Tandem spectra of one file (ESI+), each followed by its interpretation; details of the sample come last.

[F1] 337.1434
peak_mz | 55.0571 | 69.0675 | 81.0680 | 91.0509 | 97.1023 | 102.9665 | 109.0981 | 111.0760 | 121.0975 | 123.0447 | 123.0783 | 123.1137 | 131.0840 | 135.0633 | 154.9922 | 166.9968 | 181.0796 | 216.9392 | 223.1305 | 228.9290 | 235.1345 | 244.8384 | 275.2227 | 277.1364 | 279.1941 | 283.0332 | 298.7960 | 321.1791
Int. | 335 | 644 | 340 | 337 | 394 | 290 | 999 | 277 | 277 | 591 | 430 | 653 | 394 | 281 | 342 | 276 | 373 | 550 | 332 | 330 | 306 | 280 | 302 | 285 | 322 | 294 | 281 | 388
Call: Best ion formula, uncertain: C21H21O4+. This scan alone may not settle the call. Much of the strong signal is not assigned to this ion. RT 2.6 min.

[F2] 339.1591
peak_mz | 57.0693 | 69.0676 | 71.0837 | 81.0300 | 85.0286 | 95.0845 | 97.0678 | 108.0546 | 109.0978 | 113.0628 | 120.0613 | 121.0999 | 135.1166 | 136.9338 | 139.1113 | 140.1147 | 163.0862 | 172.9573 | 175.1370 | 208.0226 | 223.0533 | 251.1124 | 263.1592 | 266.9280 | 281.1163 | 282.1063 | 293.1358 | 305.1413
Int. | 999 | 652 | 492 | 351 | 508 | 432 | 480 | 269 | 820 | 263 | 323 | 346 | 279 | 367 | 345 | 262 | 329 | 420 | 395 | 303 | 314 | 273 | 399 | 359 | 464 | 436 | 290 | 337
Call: Best ion formula, uncertain: C21H23O4+. Much of the strong signal is not assigned to this ion. RT 2.0 min.

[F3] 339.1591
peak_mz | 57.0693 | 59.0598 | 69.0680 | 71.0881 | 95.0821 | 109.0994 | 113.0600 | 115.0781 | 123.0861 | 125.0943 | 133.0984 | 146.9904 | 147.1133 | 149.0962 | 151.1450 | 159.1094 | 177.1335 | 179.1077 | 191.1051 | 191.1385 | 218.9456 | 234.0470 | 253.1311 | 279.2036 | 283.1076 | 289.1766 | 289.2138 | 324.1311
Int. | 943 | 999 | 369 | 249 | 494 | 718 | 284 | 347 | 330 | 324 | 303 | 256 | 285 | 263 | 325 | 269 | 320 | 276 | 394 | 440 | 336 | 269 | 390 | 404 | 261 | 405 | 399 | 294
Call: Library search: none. No confident formula. Fragments with one fitting formula: 149.0962 C10H13O+, 113.0600 C6H9O2+, 59.0598 C2H7N2+, 57.0693 C4H9+. RT 2.2 min.

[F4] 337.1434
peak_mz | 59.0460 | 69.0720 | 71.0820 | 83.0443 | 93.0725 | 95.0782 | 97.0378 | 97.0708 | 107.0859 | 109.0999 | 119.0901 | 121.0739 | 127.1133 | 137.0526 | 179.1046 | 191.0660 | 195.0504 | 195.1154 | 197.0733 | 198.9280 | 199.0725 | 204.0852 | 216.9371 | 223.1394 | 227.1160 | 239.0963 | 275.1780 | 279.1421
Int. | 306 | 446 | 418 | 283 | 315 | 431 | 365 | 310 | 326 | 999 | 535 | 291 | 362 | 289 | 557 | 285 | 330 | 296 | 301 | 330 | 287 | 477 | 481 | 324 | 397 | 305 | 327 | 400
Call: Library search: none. No confident formula. Fragments with one fitting formula: 107.0859 C8H11+. RT 1.8 min.

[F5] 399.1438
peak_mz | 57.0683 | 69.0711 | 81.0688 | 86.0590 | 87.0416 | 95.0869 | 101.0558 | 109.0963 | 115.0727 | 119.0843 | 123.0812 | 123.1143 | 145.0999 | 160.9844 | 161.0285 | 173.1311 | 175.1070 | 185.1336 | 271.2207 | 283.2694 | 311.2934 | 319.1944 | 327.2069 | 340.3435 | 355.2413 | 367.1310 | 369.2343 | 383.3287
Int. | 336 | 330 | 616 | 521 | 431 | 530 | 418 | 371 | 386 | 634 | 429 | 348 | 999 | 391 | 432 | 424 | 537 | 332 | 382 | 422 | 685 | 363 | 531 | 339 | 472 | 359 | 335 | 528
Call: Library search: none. No confident formula. Fragments with one fitting formula: 145.0999 C11H13+, 86.0590 C4H8NO+, 81.0688 C6H9+. RT 1.8 min.

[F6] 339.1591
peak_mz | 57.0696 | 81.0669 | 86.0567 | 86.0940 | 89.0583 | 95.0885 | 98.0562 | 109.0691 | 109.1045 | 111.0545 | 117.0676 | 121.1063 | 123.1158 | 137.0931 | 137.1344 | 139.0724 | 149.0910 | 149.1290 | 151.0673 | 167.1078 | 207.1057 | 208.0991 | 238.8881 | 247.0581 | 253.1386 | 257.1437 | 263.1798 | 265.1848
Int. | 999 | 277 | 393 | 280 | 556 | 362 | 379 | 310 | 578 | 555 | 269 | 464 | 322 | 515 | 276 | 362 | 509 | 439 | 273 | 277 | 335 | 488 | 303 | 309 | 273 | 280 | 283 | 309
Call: Best ion formula, uncertain: C21H23O4+. Much of the strong signal is not assigned to this ion. RT 2.2 min.

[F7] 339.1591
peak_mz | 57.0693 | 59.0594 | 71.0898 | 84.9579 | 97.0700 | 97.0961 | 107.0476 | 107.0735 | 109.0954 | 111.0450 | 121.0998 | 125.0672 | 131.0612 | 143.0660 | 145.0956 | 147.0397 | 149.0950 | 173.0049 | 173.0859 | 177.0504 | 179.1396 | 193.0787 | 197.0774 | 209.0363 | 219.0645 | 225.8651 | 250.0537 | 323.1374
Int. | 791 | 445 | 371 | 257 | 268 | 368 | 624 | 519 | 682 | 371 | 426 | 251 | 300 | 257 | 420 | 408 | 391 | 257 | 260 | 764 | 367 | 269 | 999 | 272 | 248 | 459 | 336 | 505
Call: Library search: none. No confident formula. Fragments with one fitting formula: 59.0594 C2H7N2+, 57.0693 C4H9+. RT 2.4 min.

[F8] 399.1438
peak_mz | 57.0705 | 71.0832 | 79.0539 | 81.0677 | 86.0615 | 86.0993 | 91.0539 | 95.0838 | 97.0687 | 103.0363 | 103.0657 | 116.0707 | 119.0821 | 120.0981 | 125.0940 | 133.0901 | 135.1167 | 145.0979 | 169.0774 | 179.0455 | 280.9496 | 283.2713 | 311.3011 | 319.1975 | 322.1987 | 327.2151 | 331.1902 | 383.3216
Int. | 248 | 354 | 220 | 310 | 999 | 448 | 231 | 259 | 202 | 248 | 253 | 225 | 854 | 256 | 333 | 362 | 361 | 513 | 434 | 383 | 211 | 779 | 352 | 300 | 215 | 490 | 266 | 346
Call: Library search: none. No confident formula. Fragments with one fitting formula: 135.1167 C10H15+, 116.0707 C5H10NO2+, 91.0539 C7H7+, 79.0539 C6H7+, 57.0705 C4H9+. RT 2.4 min.

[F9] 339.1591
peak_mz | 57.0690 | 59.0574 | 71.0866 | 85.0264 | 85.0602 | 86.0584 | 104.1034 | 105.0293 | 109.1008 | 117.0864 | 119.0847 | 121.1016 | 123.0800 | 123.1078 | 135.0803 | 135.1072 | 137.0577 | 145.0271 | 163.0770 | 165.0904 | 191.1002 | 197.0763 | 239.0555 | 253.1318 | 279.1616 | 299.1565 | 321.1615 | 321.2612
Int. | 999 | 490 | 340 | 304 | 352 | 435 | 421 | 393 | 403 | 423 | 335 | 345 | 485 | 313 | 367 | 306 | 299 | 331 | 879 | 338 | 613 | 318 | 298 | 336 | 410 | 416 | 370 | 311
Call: Best ion formula, uncertain: C21H23O4+. Much of the strong signal is not assigned to this ion. RT 2.3 min.

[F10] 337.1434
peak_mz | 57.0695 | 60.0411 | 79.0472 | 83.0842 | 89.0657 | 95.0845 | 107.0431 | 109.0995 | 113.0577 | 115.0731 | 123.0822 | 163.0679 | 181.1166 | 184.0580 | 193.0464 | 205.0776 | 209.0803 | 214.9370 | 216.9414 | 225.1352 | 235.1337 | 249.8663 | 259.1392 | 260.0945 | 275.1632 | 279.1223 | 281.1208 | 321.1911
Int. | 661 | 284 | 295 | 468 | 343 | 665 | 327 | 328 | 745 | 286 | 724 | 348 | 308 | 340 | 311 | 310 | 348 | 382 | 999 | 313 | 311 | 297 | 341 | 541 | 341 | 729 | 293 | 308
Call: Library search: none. No confident formula. Fragments with one fitting formula: 95.0845 C7H11+, 57.0695 C4H9+. RT 2.5 min.

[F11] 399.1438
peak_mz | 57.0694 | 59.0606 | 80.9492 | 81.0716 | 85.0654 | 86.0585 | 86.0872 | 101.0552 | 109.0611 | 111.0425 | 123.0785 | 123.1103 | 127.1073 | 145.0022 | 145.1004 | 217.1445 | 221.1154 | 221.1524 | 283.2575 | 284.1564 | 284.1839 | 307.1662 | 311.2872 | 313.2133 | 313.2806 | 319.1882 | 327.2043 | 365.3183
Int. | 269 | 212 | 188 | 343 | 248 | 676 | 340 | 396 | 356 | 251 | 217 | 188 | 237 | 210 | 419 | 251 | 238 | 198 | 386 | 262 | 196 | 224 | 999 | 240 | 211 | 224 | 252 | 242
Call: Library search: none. No confident formula. Fragments with one fitting formula: 145.1004 C11H13+, 85.0654 C5H9O+, 59.0606 C2H7N2+, 57.0694 C4H9+. RT 2.5 min.

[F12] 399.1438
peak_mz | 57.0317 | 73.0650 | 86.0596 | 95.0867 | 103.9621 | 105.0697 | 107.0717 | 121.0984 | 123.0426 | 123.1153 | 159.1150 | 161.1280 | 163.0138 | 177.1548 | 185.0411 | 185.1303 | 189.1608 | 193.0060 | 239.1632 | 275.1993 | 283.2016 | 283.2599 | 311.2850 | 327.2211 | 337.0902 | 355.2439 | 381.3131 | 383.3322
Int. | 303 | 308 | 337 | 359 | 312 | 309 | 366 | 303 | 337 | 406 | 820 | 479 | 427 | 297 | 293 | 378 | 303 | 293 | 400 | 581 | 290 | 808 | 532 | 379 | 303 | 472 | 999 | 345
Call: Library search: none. No confident formula. Fragments with one fitting formula: 105.0697 C8H9+, 86.0596 C4H8NO+, 73.0650 C4H9O+. RT 2.1 min.

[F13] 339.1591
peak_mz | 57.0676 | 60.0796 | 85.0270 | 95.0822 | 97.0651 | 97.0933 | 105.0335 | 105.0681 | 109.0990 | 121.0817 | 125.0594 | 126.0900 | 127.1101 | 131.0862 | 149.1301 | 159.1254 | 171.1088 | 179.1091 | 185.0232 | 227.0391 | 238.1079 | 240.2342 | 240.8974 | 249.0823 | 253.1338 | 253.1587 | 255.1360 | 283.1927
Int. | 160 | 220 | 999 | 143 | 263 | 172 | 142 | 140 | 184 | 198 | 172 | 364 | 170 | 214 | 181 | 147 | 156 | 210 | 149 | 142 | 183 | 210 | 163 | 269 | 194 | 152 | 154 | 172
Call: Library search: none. No confident formula. Precursor loses C3H2O3 to 253.1587. Fragments with one fitting formula: 97.0651 C6H9O+, 60.0796 C3H10N+. RT 1.8 min.

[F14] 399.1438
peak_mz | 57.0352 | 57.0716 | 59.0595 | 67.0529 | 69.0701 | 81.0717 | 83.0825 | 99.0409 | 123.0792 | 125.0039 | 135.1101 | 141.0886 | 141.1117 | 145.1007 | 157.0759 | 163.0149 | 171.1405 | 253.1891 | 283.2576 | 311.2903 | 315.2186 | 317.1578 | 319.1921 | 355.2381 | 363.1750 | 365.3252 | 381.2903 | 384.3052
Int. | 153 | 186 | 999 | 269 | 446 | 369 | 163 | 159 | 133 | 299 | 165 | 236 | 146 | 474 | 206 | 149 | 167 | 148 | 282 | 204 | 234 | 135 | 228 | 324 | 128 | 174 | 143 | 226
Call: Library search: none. No confident formula. Fragments with one fitting formula: 145.1007 C11H13+, 69.0701 C5H9+, 59.0595 C2H7N2+. RT 2.2 min.

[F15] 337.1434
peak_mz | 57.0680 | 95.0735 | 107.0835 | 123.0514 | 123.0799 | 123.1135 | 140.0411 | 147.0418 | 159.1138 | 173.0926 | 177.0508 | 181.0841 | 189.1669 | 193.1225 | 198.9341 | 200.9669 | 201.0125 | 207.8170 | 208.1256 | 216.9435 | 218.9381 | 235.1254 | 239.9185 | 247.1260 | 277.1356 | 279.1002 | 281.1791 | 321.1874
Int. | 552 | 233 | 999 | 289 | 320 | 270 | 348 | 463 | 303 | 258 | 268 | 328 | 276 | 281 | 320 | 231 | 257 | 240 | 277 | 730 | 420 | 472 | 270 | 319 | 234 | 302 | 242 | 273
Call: Best ion formula, uncertain: C21H21O4+. This scan alone may not settle the call. Much of the strong signal is not assigned to this ion. RT 2.5 min.

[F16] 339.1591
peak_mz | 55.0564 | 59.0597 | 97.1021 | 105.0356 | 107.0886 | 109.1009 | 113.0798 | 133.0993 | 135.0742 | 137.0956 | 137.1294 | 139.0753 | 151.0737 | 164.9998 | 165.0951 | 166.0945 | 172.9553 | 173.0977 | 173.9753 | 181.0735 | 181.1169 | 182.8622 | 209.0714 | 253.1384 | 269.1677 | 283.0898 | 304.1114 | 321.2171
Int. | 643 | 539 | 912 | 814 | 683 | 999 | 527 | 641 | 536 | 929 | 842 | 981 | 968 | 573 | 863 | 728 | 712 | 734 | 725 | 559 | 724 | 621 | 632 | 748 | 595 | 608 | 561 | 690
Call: Best ion formula, uncertain: C21H23O4+. Much of the strong signal is not assigned to this ion. RT 2.5 min.

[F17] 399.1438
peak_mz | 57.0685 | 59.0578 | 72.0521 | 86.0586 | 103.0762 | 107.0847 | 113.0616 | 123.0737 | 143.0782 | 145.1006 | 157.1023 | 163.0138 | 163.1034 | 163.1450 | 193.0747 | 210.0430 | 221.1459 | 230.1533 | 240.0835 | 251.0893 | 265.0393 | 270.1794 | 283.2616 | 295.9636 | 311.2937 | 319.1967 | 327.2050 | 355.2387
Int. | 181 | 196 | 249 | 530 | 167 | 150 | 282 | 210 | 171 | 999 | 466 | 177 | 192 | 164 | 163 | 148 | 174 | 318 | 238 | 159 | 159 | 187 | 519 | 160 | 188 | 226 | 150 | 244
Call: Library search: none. No confident formula. Fragments with one fitting formula: 145.1006 C11H13+, 107.0847 C8H11+. RT 2.3 min.

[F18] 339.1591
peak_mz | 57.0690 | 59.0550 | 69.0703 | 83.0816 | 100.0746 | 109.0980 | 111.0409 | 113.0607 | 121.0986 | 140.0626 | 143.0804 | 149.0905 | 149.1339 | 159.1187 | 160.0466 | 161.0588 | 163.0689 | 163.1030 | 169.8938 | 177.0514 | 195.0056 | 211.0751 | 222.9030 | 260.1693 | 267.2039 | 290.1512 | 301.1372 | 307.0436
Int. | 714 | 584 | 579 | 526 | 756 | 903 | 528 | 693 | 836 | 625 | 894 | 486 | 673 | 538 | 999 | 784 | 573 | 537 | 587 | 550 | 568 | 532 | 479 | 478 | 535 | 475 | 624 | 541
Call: Best ion formula, uncertain: C21H23O4+. This scan alone may not settle the call. Much of the strong signal is not assigned to this ion. RT 2.6 min.

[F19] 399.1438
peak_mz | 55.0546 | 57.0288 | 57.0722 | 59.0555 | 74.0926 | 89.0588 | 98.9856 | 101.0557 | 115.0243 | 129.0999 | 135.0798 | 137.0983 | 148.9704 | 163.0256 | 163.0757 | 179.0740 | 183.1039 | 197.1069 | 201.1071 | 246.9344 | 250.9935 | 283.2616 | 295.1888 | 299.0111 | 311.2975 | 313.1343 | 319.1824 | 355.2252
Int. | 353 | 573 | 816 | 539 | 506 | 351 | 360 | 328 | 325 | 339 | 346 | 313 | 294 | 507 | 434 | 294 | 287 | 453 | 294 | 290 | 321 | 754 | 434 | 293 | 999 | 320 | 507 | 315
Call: Best ion formula, uncertain: C22H23O7+. Much of the strong signal is not assigned to this ion. RT 2.6 min.

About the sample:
Organism or sample type: Homo sapiens
Instrument: 6520 Quadrupole Time-of-Flight LC/MS
Preparation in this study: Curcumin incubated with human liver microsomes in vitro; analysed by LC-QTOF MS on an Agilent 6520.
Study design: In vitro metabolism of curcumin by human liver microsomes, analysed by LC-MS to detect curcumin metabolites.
Material: human liver microsomes
Setting: in vitro incubation
Treatment: curcumin
Project: curcumin metabolite by human liver microsomes in vitro
Repository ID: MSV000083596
